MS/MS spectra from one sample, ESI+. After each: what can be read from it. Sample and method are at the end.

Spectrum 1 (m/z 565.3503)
467.373  100 (C28H51O5+)
109.101  34 (C8H13+)
468.377  33
229.143  20 (C12H21O4+)
313.275  16
155.011  15 (C3H8O5P+)
155.107  14 (C9H15O2+)
173.116  11 (C9H17O3+)
239.238  9
469.377  6
230.149  5
85.102  5
95.085  5 (C7H11+)
81.070  5 (C6H9+)
ID: Likely the lipid PA 25:1;O (C28H53O9P, [M+H]+). Elutes at 519 s.

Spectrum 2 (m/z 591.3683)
493.390  100 (C30H53O5+)
229.144  22 (C12H21O4+)
494.394  19
533.258  19
173.117  14 (C9H17O3+)
155.106  13 (C9H15O2+)
155.008  11
265.252  11 (C18H33O+)
339.289  9 (C21H39O3+)
477.393  9
109.103  8
534.261  8
495.395  7
340.303  7
ID: A weak lead: PA 27:2;O, C30H55O9P, [M+H]+. Elutes at 527 s.

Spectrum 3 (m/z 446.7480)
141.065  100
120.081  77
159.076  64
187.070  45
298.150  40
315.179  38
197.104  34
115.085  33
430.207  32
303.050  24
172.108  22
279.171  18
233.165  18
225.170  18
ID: Small ions: 172.108 C7H14N3O2+, 159.076 C6H11N2O3+, 141.065 C6H9N2O2+, 120.081 C8H10N+. No confident formula. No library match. Elutes at 242 s.

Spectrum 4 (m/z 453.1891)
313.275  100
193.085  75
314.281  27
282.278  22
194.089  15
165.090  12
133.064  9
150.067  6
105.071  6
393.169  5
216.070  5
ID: Best ion formula, uncertain: C24H30NaO7+. Some main peaks are unassigned, so the spectrum may be mixed. Elutes at 417 s.

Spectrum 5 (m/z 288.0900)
196.097  100 (C10H14NO3+)
156.078  11
197.099  11
230.050  8
129.070  6 (C10H9+)
183.089  6
172.006  5 (C6H6NO3S+)
242.085  5 (C11H16NO3S+)
140.037  4 (C3H10NO3S+)
184.045  4
ID: C12H18NO5S+; most likely C12H17NO5S as [M+H]+. No structure assigned. Elutes at 249 s.

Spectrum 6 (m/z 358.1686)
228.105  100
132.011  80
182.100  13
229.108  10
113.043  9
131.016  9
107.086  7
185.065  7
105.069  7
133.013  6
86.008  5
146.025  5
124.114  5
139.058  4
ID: Small ions: 107.086 C8H11+. Candidate ion formulas, none certain: C17H28NO5S+ 0.29. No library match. Elutes at 251 s.

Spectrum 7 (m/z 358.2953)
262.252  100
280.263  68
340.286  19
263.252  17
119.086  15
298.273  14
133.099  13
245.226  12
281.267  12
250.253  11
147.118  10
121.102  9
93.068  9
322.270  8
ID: Mass differences fit C2H4O2 to 298.273. Candidate ion formulas, none certain: C20H40NO4+ 0.90. The first would be C20H39NO4 as [M+H]+. Under C20H40NO4+: assigned ions: 298.273 C18H36NO2+, 280.263 C18H34NO+, 262.252 C18H32N+, 250.253 C17H32N+, 245.226 C18H29+, 147.118 C11H15+, 121.102 C9H13+, 119.086 C9H11+. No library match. Elutes at 413 s.

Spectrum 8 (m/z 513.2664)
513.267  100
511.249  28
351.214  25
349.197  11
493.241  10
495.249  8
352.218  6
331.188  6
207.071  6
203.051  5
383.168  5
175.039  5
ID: Best ion formula, uncertain: C24H42NaO10+. Elutes at 271 s.

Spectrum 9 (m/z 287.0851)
156.081  100 (C11H10N+)
196.098  42
183.091  27 (C12H11N2+)
287.083  20 (C15H15N2O2S+ precursor)
129.070  19 (C10H9+)
157.083  18
130.064  16 (C9H8N+)
241.077  16
199.046  11
224.054  10
208.102  8
124.022  6 (C6H6NS+)
197.103  4
242.086  4
ID: Best ion formula, uncertain: C15H15N2O2S+. Elutes at 248 s.

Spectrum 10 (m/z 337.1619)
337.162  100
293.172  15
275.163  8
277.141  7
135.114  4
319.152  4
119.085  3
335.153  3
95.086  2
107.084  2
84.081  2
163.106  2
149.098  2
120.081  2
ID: Mass differences fit H2O to 319.152, CO2 to 293.172, C2H4O2 to 277.141. Small ions: 119.085 C9H11+, 95.086 C7H11+, 84.081 C5H10N+. No confident formula. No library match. Elutes at 241 s.

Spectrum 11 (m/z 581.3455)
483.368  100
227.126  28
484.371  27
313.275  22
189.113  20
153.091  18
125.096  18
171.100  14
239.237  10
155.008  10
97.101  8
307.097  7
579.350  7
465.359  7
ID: Mass differences fit H3PO4 to 483.368. Small ions: 153.091 C9H13O2+, 125.096 C8H13O+, 97.101 C7H13+. No confident formula. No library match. Elutes at 489 s.

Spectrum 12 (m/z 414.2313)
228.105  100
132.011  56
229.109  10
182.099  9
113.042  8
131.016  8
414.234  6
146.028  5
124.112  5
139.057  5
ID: Candidate ion formulas, none certain: C21H36NO5S+ 0.48. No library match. Elutes at 302 s.

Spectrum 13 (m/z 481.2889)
481.288  100 (C23H42N2NaO7+ precursor)
464.266  17
169.060  14 (C7H9N2O3+)
207.063  12 (C9H12NaO4+)
363.190  11
463.279  10 (C23H40N2NaO6+)
334.209  10
152.032  9 (C5H7NNaO3+)
353.230  8 (C18H34NaO5+)
151.051  8
321.165  7 (C13H25N2O7+)
151.073  7 (C7H12NaO2+)
479.268  6
125.097  6
ID: C23H42N2NaO7+; most likely C23H42N2O7 as [M+Na]+. No structure assigned. Another ion of the same compound would help confirm this. Elutes at 275 s.

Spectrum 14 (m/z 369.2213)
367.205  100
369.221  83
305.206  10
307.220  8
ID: Candidate ion formulas, none certain: C19H33N2O3S+ 0.11. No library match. Elutes at 263 s.

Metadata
Source given for the study: food metagenome
Instrument: maXis
Sample: material: food; method: C18 reverse phase, positive ESI, maXis Impact HD; extract: ethanol-water
Title: GFOP - Food - Plate1-26;28
Repository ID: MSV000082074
